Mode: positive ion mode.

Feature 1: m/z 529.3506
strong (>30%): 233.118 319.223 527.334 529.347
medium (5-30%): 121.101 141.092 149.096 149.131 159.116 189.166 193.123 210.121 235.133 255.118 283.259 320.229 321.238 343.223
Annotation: By mass alone: 149.096 C10H13O+. No confident formula. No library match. Observed at 515 s.

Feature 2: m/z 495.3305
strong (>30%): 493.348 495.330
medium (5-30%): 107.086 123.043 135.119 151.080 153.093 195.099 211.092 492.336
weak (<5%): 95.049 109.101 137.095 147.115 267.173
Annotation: By mass alone: 107.086 C8H11+, 95.049 C6H7O+. No confident formula. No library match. Observed at 516 s.

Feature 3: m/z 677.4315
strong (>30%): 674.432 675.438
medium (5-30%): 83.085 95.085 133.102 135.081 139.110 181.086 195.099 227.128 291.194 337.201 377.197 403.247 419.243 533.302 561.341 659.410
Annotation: By mass alone: 135.081 C9H11O+, 133.102 C10H13+. No confident formula. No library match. Observed at 518 s.

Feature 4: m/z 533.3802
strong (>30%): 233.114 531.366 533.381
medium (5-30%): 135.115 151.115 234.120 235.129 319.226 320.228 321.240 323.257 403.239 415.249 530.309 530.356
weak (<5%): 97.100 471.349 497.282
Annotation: Best ion formula, uncertain: C30H54NaO6+. Observed at 519 s.

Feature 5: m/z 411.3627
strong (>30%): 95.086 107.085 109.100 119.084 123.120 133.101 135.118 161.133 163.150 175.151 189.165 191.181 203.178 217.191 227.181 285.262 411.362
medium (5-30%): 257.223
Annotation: Ion formula C29H47O+; adduct and structure open. This scan alone may not settle the call. Observed at 521 s.

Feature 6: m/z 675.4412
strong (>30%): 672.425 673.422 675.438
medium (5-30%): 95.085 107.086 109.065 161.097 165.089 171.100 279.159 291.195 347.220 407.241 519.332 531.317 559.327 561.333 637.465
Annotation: By mass alone: 109.065 C7H9O+, 107.086 C8H11+. No confident formula. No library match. Observed at 523 s.

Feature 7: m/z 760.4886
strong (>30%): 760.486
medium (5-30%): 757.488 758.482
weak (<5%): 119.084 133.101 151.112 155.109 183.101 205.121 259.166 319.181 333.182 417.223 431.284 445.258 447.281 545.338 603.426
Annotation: Best ion formula, uncertain: C41H72NNaO8P+. Observed at 528 s.

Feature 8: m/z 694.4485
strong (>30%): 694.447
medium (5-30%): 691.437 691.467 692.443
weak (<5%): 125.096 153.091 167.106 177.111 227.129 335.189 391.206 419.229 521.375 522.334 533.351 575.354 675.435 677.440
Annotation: No confident formula. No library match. Observed at 531 s.

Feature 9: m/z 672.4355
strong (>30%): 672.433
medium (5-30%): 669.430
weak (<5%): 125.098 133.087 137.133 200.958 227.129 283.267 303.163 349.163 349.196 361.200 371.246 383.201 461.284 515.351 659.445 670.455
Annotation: By mass alone: 137.133 C10H17+, 133.087 C6H13O3+. Commonly read as 133.087 (polyethylene glycol unit), though other structures fit. No confident formula. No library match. Observed at 532 s.

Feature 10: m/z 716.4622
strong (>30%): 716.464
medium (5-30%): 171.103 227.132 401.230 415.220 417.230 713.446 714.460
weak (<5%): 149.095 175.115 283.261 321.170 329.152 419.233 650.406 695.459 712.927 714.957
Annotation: Best ion formula, uncertain: C34H70NO12S+. This scan alone may not settle the call. Observed at 533 s.

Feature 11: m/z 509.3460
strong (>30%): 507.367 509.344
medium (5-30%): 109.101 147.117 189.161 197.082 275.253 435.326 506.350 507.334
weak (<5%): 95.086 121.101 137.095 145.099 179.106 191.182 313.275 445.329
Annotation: Neutral losses: CH2O2 + H2O to 445.329. By mass alone: 147.117 C11H15+, 121.101 C9H13+, 95.086 C7H11+. No confident formula. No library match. Observed at 538 s.

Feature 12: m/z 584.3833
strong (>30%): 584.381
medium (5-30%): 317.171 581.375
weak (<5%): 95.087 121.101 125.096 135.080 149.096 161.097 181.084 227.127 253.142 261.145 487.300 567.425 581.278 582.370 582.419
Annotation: By mass alone: 121.101 C9H13+. No confident formula. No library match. Observed at 538 s.

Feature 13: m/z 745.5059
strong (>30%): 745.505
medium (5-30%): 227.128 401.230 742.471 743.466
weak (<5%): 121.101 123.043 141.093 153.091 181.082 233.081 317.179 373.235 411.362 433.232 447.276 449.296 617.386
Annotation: By mass alone: 153.091 C9H13O2+, 121.101 C9H13+. No confident formula. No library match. Observed at 540 s.

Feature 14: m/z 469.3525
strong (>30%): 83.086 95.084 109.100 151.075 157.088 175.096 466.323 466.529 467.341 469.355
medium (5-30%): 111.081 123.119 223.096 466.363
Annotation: Best ion formula, uncertain: C27H49O6+. Observed at 541 s.

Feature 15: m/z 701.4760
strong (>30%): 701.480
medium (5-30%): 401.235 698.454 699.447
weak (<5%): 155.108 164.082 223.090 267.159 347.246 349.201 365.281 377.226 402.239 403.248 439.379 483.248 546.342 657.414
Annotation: By mass alone: 164.082 C8H10N3O+. No confident formula. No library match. Observed at 541 s.

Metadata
Organism: Homo sapiens
Acquired on: maXis
Preparation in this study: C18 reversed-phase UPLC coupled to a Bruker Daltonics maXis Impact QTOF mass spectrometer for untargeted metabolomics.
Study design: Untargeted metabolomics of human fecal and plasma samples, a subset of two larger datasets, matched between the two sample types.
Method: C18 RP-UPLC, Bruker maXis Impact
Data set: ONR Fecal match - ONR Plasma match
